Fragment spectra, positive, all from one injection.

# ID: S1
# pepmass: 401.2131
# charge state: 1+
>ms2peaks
329.192/36 [C15H30NaO6+ (loss of C3H4O2)]; 330.195/5; 401.212/100 [C18H34NaO8+ (precursor)]
Result: C18H34NaO8+; most likely C18H34O8 as [M+Na]+. No structure assigned. RT = 6.0 min

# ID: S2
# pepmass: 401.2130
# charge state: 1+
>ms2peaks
329.192/37 [C15H30NaO6+ (loss of C3H4O2)]; 330.195/6; 401.212/100 [C18H34NaO8+ (precursor)]
Result: C18H34NaO8+; most likely C18H34O8 as [M+Na]+. No structure assigned. RT = 6.0 min

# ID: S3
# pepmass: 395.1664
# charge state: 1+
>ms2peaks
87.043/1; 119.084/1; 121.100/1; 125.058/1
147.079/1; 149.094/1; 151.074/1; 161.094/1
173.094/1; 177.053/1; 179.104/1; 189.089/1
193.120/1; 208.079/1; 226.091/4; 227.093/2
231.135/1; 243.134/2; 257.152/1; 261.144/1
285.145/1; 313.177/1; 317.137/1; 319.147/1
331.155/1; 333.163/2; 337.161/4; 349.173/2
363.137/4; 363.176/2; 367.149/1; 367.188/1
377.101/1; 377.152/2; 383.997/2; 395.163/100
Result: Tentative composition C18H28NaO8+. A better scan would help confirm this. RT = 6.0 min

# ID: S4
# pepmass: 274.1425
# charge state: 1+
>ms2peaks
86.096/4 [C5H12N+]; 112.075/2 [C6H10NO+]; 123.043/2 [C7H7O2+]; 147.043/2 [C9H7O2+]
152.106/4 [C9H14NO+]; 161.059/2 [C10H9O2+]; 189.053/40 [C11H9O3+ (loss of C5H11N)]; 274.142/100 [C16H20NO3+ (precursor)]
Result: Tentatively O=C(C=CC=Cc1ccc(O)c(O)c1)N1CCCCC1 (C16H19NO3, [M+H]+). RT = 6.0 min.
Candidates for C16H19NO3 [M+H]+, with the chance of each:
  O=C(C=CC=Cc1ccc(O)c(O)c1)N1CCCCC1 65%
  other 35%

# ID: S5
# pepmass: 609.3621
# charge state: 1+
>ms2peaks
359.194/31 [C20H27N2O4+]; 360.197/13; 484.277/100 [C27H38N3O5+]; 485.281/66
609.362/22 [C34H49N4O6+ (precursor)]
Result: Tentative composition C34H49N4O6+. RT = 6.1 min

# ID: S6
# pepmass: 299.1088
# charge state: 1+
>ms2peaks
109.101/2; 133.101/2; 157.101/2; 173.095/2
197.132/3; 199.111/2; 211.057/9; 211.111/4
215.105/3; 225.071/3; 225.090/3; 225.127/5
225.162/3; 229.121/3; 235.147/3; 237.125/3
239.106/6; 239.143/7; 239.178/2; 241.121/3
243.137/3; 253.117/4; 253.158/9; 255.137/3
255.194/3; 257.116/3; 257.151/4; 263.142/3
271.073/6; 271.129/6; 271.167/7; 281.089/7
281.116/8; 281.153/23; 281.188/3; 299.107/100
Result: Reads as calcium adduct ion (CaC12H23N2O2S+). RT = 6.1 min

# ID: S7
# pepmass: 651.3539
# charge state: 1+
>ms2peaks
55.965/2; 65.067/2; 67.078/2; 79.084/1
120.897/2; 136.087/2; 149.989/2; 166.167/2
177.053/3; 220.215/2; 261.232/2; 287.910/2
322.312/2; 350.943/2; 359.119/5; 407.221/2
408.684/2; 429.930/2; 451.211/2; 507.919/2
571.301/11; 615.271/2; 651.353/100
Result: The ion is C29H56NaO14+. Another ion of the same compound would help confirm this. RT = 6.1 min

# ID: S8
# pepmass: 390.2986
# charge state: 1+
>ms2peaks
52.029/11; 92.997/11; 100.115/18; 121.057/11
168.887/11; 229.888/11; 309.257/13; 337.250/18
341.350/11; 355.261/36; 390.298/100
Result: The ion is C24H40NO3+. RT = 6.1 min

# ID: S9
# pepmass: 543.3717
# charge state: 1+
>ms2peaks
59.048/21 [C3H7O+]; 69.033/9 [C4H5O+]; 71.048/28 [C4H7O+]; 81.069/21 [C6H9+]
83.048/100 [C5H7O+]; 85.064/9 [C5H9O+]; 87.043/23 [C4H7O2+]; 89.938/5
97.064/5 [C6H9O+]; 99.043/19 [C5H7O2+]; 101.059/30 [C5H9O2+]; 109.064/15 [C7H9O+]
111.079/8 [C7H11O+]; 115.074/14 [C6H11O2+]; 117.090/20 [C6H13O2+]; 120.894/4
127.074/82 [C7H11O2+]; 129.090/32 [C7H13O2+]; 133.085/5 [C6H13O3+]; 137.830/5
137.884/4; 141.090/33 [C8H13O2+]; 147.100/7 [C7H15O3+]; 159.100/21 [C8H15O3+]
217.142/11 [C11H21O4+]; 257.989/5; 271.286/5; 293.190/7
348.392/4; 352.984/5; 400.220/16; 412.250/7
418.228/8; 430.658/5; 525.203/12; 526.244/9
Result: C26H55O11+; most likely C26H54O11 as [M+H]+. No structure assigned. RT = 6.1 min

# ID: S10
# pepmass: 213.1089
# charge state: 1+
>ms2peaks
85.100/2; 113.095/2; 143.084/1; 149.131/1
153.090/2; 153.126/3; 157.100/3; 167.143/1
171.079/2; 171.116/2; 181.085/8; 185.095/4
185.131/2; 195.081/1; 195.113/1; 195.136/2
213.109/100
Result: The ion is C9H18NaO4+. Another ion of the same compound would help confirm this. RT = 6.2 min

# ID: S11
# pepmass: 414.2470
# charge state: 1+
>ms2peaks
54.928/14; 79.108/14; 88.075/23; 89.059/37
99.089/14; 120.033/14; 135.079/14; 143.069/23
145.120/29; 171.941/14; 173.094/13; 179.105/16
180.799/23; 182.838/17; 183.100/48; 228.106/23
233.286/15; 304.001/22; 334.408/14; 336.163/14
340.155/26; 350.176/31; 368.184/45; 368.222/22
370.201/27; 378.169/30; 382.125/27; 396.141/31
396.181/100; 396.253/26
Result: Fragments with one fitting formula: 173.094 C12H13O+, 135.079 C9H11O+, 89.059 C4H9O2+, 88.075 C4H10NO+. Commonly read as 89.059 (polyethylene glycol unit), though other structures fit. No formula scored well. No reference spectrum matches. RT = 6.2 min

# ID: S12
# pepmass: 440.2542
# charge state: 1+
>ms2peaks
314.173/5; 408.227/100 [C24H35KNO2+ (loss of CH4O)]
Result: Tentative composition C25H39KNO3+. Another ion of the same compound would help confirm this. RT = 6.2 min

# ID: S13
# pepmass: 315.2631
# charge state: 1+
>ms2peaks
85.028/13 [C4H5O2+]; 212.199/100 [C13H26NO+]; 227.141/4; 241.121/4
255.110/8; 255.136/7; 256.161/17; 269.114/4
269.152/13; 269.190/5; 283.108/8; 287.163/4
297.112/6; 297.148/12; 297.184/8
Result: Tentatively 2-[3-(decanoylamino)propyl-dimethylazaniumyl]acetate, CCCCCCCCCC(=O)NCCC[N+](C)(C)CC(=O)[O-] (C17H34N2O3, [M+H]+). RT = 6.3 min.
Candidates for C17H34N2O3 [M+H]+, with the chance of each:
  2-[3-(decanoylamino)propyl-dimethylazaniumyl]acetate, CCCCCCCCCC(=O)NCCC[N+](C)(C)CC(=O)[O-] 69%
  other 31%

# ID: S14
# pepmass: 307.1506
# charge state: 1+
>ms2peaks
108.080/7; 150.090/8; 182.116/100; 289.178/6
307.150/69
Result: Tentative composition C15H24NaO5+. A better scan would help confirm this. RT = 6.3 min

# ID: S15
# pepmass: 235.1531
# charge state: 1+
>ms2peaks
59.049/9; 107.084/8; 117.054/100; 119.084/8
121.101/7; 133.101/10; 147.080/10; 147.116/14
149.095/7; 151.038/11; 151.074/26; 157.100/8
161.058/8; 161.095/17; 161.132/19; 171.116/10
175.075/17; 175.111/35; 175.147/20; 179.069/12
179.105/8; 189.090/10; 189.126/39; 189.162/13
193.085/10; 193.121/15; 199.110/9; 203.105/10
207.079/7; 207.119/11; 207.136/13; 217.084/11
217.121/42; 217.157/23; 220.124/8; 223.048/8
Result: C11H23O5+; most likely C11H22O5 as [M+H]+. No structure assigned. RT = 6.3 min

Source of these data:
Source given for the study: environmental samples
Mass spectrometer: LTQ Orbitrap Elite
This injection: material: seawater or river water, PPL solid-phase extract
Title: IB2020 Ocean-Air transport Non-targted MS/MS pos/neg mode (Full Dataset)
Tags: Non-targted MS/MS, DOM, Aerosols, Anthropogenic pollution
